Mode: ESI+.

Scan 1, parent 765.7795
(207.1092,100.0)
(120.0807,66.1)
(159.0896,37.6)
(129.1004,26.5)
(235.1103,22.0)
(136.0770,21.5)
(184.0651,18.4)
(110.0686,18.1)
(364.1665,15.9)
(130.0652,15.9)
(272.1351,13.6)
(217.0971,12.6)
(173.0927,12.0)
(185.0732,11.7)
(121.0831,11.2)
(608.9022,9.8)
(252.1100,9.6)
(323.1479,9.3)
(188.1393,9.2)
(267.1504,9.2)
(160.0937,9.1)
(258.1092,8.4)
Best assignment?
Fragments with one fitting formula: 130.0652 C9H8N+, 120.0807 C8H10N+. RT = 324 s

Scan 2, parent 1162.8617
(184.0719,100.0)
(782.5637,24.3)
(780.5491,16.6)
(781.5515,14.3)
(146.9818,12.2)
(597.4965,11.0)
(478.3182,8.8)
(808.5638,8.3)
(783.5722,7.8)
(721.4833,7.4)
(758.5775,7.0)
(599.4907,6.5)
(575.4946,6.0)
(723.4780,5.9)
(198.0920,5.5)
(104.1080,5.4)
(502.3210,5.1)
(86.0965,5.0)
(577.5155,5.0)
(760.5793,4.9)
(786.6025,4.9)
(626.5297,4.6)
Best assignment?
Fragments with one fitting formula: 104.1080 C5H14NO+, 86.0965 C5H12N+. RT = 447 s

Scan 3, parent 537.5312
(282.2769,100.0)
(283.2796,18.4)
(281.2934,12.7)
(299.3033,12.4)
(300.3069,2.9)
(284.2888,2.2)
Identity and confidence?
Tentatively N-[2-(hexadecanoylamino)ethyl]hexadecanamide, CCCCCCCCCCCCCCCC(=O)NCCNC(=O)CCCCCCCCCCCCCCC or a related isomer (C34H68N2O2, [M+H]+). Class: Fatty Acyls. RT = 589 s.
Chance of each structure for C34H68N2O2 [M+H]+: 0.68 N-[2-(hexadecanoylamino)ethyl]hexadecanamide, CCCCCCCCCCCCCCCC(=O)NCCNC(=O)CCCCCCCCCCCCCCC; 0.32 other
Fragment ions: 299.3033: C18H39N2O+; 282.2769: C18H36NO+; 281.2934: C18H37N2+

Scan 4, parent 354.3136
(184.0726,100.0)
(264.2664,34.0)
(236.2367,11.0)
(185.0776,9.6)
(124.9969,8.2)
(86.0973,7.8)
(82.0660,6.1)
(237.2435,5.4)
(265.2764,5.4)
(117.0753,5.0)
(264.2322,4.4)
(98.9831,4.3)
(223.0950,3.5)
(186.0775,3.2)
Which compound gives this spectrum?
Fragments with one fitting formula: 86.0973 C5H12N+, 82.0660 C5H8N+. RT = 516 s

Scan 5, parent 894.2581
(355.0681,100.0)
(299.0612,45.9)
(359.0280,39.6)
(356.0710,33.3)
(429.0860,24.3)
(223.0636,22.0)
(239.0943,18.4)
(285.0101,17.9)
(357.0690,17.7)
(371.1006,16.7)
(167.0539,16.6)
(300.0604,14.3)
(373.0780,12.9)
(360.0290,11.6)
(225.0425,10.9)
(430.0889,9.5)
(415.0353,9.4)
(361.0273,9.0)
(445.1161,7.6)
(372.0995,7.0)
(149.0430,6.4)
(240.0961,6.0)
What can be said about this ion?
Likely siloxane background ion. RT = 601 s

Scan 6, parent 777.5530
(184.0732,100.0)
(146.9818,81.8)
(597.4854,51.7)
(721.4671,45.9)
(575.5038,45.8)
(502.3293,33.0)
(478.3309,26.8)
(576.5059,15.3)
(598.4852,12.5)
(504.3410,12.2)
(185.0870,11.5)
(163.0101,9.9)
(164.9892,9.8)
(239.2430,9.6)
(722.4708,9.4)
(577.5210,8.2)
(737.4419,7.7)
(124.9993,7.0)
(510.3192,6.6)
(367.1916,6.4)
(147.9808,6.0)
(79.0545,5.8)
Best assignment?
Precursor loses C6H12O6 to 597.4854. Fragments with one fitting formula: 79.0545 C6H7+. RT = 399 s

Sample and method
Mass spectrometer: maXis
This injection: run type: blank
Data set: S aureus infection biomarkers
